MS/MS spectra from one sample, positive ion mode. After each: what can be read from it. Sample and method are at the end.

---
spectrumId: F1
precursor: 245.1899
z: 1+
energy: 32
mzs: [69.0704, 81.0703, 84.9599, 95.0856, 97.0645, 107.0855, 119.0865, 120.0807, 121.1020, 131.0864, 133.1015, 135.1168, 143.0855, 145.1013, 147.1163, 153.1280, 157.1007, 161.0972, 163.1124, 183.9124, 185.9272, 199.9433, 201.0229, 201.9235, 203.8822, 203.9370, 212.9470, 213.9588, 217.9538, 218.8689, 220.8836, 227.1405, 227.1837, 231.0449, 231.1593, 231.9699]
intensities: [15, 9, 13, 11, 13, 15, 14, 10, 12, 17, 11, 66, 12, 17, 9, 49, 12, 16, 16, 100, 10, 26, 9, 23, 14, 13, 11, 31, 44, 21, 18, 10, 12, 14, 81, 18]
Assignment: Fragments with one fitting formula: 163.1124 C11H15O+, 153.1280 C10H17O+, 145.1013 C11H13+, 143.0855 C11H11+, 135.1168 C10H15+, 133.1015 C10H13+, 107.0855 C8H11+, 97.0645 C6H9O+, 95.0856 C7H11+, 81.0703 C6H9+, 69.0704 C5H9+. No confident formula. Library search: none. The spectrum may be mixed. RT = 679 s

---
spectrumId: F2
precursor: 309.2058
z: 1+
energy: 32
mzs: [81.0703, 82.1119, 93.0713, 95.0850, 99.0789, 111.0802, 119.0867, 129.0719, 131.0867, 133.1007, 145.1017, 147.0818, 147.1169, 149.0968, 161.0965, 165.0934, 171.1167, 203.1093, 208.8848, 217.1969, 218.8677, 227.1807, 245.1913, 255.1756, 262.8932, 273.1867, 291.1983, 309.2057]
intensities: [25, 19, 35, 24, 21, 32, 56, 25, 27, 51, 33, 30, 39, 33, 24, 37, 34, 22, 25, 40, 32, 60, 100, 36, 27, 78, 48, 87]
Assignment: Ion formula C18H29O4+; adduct and structure open. Another ion of the same compound would help confirm this. RT = 678 s

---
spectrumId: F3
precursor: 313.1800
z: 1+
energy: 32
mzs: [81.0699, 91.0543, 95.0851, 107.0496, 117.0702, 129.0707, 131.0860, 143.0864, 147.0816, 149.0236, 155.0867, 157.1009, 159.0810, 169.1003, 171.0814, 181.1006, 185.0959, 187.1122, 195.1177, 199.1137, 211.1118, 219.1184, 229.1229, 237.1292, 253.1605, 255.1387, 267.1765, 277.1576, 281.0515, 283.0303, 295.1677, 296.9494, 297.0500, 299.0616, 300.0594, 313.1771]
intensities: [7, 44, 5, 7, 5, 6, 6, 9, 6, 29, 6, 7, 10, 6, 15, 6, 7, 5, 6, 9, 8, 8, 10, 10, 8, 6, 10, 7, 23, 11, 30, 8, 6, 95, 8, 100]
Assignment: Fragments with one fitting formula: 157.1009 C12H13+, 131.0860 C10H11+, 117.0702 C9H9+, 107.0496 C7H7O+, 95.0851 C7H11+, 91.0543 C7H7+, 81.0699 C6H9+. No confident formula. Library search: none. The spectrum may be mixed. RT = 681 s

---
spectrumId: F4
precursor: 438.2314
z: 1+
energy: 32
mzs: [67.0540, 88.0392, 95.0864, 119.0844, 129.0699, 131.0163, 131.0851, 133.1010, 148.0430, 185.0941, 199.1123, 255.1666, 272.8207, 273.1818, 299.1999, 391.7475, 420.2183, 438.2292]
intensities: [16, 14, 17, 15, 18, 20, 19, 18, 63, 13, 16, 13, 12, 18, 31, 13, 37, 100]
assignment: ["C5H7+", "C3H6NO2+", "C7H11+", null, "C10H9+", "C5H7O2S+", "C10H11+", "C10H13+", "C5H10NO2S+", null, "C14H15O+", null, null, null, "C20H27O2+", null, null, "C23H36NO5S+ precursor"]
Assignment: Ion formula C23H36NO5S+; adduct and structure open. A better scan would help confirm this. Confidence 0.95. RT = 681 s

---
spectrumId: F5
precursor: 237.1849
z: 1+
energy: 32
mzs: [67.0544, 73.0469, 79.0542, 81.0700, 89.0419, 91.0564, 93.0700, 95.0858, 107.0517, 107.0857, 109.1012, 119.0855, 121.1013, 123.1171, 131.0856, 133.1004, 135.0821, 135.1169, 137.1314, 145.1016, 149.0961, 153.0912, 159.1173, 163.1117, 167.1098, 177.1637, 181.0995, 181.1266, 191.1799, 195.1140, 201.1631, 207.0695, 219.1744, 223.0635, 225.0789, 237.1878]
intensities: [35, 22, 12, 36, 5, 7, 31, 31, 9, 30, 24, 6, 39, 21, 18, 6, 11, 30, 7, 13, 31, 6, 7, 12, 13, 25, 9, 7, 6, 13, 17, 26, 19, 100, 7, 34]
assignment: ["C5H7+", null, "C6H7+", "C6H9+", null, null, "C7H9+", "C7H11+", null, "C8H11+", "C8H13+", "C9H11+", "C9H13+", "C9H15+", null, "C10H13+", null, "C10H15+", null, null, "C10H13O+", "C9H13O2+", "C12H15+", "C11H15O+", null, "C13H21+", null, null, "C14H23+", null, "C15H21+", null, "C15H23O+", null, null, "C15H25O2+ precursor"]
Assignment: Likely formula C15H24O2 ([M+H]+, ion C15H25O2+). Confidence 0.82. The spectrum may be mixed. RT = 676 s

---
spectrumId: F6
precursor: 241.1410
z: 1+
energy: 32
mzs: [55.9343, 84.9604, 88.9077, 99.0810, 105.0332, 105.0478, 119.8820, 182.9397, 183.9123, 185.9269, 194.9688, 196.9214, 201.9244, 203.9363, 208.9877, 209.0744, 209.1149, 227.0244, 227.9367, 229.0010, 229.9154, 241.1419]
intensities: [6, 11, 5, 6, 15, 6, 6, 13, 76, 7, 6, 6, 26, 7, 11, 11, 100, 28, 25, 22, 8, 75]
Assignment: Neutral losses: CH4O to 209.1149. Fragments with one fitting formula: 99.0810 C6H11O+. No confident formula. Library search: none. RT = 677 s

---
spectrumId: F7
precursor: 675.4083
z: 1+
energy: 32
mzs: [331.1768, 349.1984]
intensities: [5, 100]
assignment: [null, "C18H30NaO5+"]
Assignment: Ion formula probably C36H60NaO10+. Confidence 0.53. RT = 676 s

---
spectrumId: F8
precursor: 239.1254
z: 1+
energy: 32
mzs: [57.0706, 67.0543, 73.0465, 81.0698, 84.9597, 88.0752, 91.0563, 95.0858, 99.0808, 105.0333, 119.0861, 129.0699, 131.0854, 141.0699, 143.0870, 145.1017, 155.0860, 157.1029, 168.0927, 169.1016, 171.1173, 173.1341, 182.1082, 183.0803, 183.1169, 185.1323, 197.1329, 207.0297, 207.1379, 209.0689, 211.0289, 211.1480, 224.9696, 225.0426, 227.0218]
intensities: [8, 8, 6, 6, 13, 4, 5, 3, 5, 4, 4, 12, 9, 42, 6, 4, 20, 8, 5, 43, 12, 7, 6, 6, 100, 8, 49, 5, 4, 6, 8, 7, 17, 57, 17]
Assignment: Likely siloxane background ion. A better scan would help confirm this. Confidence 0.93. The spectrum may be mixed. RT = 679 s

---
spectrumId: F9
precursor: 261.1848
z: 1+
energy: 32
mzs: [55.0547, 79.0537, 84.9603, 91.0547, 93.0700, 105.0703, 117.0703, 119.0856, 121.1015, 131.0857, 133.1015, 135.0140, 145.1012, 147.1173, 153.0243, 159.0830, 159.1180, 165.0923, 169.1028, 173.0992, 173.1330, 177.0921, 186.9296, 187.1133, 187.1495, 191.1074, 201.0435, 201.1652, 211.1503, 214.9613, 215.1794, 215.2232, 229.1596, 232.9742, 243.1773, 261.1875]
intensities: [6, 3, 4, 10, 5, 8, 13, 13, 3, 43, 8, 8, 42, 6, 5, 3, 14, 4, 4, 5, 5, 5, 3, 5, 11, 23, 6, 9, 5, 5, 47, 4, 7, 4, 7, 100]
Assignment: Neutral losses: CH4O to 229.1596, CH2O2 to 215.1794. Formula candidates: C17H25O2+ (score 0.94, explains 68%). Under C17H25O2+: fragment formulas: 229.1596 C16H21O+, 215.1794 C16H23+, 191.1074 C12H15O2+, 177.0921 C11H13O2+, 173.1330 C13H17+, 147.1173 C11H15+, 145.1012 C11H13+, 133.1015 C10H13+, 131.0857 C10H11+, 121.1015 C9H13+, 119.0856 C9H11+, 117.0703 C9H9+, 105.0703 C8H9+, 93.0700 C7H9+, 91.0547 C7H7+, 79.0537 C6H7+, 55.0547 C4H7+. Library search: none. RT = 677 s

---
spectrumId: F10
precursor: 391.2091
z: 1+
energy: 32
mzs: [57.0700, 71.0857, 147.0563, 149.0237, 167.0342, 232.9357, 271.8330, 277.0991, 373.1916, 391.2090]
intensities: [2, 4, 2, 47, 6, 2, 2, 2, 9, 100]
assignment: ["C4H9+", "C5H11+", null, "C8H5O3+", "C8H7O4+", null, null, null, null, "C20H32NaO6+ precursor"]
Assignment: Ion formula probably C20H32NaO6+. Confidence 0.67. RT = 680 s

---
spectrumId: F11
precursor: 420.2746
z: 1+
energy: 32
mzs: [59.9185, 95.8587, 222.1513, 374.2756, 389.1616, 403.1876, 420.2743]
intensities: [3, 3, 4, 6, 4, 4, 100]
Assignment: Ion formula C24H38NO5+; adduct and structure open. A better scan would help confirm this. RT = 681 s

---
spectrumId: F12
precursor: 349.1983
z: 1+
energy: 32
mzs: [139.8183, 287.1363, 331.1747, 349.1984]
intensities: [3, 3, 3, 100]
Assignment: Ion formula probably C18H30NaO5+. A better scan would help confirm this. RT = 678 s

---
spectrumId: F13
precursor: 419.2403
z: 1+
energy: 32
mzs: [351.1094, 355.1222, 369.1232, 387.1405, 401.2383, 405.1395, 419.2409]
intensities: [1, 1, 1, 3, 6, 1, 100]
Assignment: Ion formula C22H36NaO6+; adduct and structure open. A better scan would help confirm this. RT = 676 s

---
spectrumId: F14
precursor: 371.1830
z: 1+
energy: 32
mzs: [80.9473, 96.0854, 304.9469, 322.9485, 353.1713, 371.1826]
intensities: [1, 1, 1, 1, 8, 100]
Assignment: Ion formula probably C20H28NaO5+. RT = 680 s

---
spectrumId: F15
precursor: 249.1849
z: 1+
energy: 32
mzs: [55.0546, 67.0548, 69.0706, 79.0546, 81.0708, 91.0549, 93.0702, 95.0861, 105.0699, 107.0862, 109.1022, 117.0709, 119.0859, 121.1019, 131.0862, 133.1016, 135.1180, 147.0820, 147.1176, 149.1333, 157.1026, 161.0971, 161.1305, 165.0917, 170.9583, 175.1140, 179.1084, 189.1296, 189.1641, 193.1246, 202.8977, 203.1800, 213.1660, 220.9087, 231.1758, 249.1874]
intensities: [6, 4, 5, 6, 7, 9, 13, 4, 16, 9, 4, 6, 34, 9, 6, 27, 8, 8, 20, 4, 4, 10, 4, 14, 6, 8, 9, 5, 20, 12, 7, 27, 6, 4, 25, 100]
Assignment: Neutral losses: CH2O2 to 203.1800, C2H4O2 to 189.1641. Formula candidates: C16H25O2+ (score 0.91, explains 47%). Under C16H25O2+: assigned ions: 203.1800 C15H23+, 189.1641 C14H21+, 165.0917 C10H13O2+, 161.0971 C11H13O+, 149.1333 C11H17+, 147.1176 C11H15+, 133.1016 C10H13+, 131.0862 C10H11+, 121.1019 C9H13+, 119.0859 C9H11+, 117.0709 C9H9+, 109.1022 C8H13+, 107.0862 C8H11+, 105.0699 C8H9+, 95.0861 C7H11+, 93.0702 C7H9+, 91.0549 C7H7+, 81.0708 C6H9+, 79.0546 C6H7+, 69.0706 C5H9+, 67.0548 C5H7+, 55.0546 C4H7+. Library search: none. RT = 680 s

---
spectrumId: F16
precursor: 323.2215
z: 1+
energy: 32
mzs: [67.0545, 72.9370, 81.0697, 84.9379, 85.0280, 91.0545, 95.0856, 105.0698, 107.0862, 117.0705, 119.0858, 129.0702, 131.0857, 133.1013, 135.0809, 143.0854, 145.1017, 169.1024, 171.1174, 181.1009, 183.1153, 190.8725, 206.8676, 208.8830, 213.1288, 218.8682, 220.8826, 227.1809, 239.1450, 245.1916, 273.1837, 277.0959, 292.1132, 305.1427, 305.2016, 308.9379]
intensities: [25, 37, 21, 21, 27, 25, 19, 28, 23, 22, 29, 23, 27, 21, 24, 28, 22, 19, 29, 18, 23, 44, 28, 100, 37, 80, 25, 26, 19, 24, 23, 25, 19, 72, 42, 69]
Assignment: Ion formula C19H31O4+; adduct and structure open. A better scan would help confirm this. Some main peaks are unassigned, so the spectrum may be mixed. The spectrum may be mixed. RT = 679 s

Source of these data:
Instrument: Thermo Q Exactive HF-X Orbitrap
Run type: pooled QC
Run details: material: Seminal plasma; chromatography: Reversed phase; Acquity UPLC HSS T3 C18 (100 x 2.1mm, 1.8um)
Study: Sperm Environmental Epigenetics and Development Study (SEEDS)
